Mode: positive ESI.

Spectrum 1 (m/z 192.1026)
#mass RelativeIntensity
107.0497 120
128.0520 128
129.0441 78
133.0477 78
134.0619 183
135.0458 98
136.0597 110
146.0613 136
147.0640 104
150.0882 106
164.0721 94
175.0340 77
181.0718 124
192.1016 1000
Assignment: The ion is C11H14NO2+. This scan alone may not settle the call. It comes off at 144 s.

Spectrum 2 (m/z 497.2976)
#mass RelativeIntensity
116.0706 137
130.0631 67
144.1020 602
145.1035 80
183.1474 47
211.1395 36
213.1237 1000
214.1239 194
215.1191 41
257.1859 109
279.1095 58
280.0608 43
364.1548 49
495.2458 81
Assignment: Ion C24H41N4O7+, likely [M+H]+ of C24H40N4O7; structure open. Class: Polypeptides. It comes off at 179 s.
Fragment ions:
- 279.1095 = C12H15N4O4+
- 257.1859 = C13H25N2O3+
- 215.1191 = C13H15N2O+
- 214.1239 = C14H16NO+
- 213.1237 = C10H17N2O3+
- 144.1020 = C7H14NO2+
- 116.0706 = C5H10NO2+

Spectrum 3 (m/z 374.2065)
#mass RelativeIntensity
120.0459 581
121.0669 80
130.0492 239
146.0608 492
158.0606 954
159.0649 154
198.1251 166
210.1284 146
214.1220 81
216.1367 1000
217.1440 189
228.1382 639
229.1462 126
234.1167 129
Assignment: [M+H]+ of C20H27N3O4; best candidate, uncertain: Solitumine A, C=CC(C)(C)C1Nc2ccccc2C(=O)C1CNC(=O)CCC(N)C(=O)O. Class: Carboxylic acids and derivatives. It comes off at 209 s.
Fragment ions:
- 229.1462 = C15H19NO+•
- 228.1382 = C15H18NO+
- 217.1440 = C11H21O4+
- 214.1220 = C14H16NO+
- 210.1284 = C15H16N+
- 198.1251 = C9H16N3O2+
- 158.0606 = C10H8NO+
- 146.0608 = C9H8NO+
- 130.0492 = C5H8NO3+
Structure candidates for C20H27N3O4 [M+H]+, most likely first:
- Solitumine A, C=CC(C)(C)C1Nc2ccccc2C(=O)C1CNC(=O)CCC(N)C(=O)O 65%
- Solitumidine C, C=CC(C)(C)C1(CCNC(=O)CCC(N)C(=O)O)C(=O)Nc2ccccc21 3%
- other 32%

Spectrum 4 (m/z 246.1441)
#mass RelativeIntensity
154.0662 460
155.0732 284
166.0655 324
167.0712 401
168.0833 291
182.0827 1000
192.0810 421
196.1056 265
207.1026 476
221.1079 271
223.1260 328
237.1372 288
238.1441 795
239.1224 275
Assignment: Unassigned. It comes off at 215 s.

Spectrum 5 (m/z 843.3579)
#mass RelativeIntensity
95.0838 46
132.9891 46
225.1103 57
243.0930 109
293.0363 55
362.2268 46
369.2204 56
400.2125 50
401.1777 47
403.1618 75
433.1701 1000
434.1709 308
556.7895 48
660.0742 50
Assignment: Tentative composition C46H52N4NaO10+. This scan alone may not settle the call. It comes off at 221 s.
Fragment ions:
- 362.2268 = C14H33N3NaO6+
- 225.1103 = C10H18NaO4+

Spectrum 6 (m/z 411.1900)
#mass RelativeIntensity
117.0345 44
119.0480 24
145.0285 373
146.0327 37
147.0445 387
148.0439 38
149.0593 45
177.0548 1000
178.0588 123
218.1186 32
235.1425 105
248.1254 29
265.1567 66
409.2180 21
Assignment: [M+H]+ of C23H26N2O5, probably COc1cc(C=CC(=O)NCCCCNC(=O)C=Cc2ccc(O)cc2)ccc1O. Class: Cinnamic acids and derivatives. It comes off at 226 s.
Fragment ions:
- 265.1567 = C14H21N2O3+
- 177.0548 = C10H9O3+ feruloyl acylium
- 149.0593 = C9H9O2+
- 147.0445 = C9H7O2+ coumaroyl acylium
- 145.0285 = C9H5O2+
- 117.0345 = C8H5O+
Structure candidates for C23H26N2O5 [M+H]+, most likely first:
- COc1cc(C=CC(=O)NCCCCNC(=O)C=Cc2ccc(O)cc2)ccc1O 71%
- Coumaroyl feruloylputrescine, COc1cc(C=CC(=O)N(CCCCN)C(=O)C=Cc2ccc(O)cc2)ccc1O 4%
- other 25%

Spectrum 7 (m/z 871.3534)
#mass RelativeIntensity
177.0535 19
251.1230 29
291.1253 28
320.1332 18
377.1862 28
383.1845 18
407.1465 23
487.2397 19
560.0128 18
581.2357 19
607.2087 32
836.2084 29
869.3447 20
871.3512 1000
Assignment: Tentative composition C47H52N4NaO11+. This ion alone may not settle the call. It comes off at 257 s.
Fragment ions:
- 291.1253 = C17H15N4O+
- 251.1230 = C9H19N2O6+

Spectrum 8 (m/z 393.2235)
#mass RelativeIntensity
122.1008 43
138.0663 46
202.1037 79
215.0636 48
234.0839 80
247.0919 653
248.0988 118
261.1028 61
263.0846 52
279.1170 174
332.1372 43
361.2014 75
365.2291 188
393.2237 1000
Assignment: Tentative composition C20H34NaO6+. It comes off at 327 s.

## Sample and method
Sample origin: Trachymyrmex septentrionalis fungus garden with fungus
MS platform: maXis
Material: fungus garden
Extract: dichloromethane-methanol 2:1
Strain: JKS1884
Method: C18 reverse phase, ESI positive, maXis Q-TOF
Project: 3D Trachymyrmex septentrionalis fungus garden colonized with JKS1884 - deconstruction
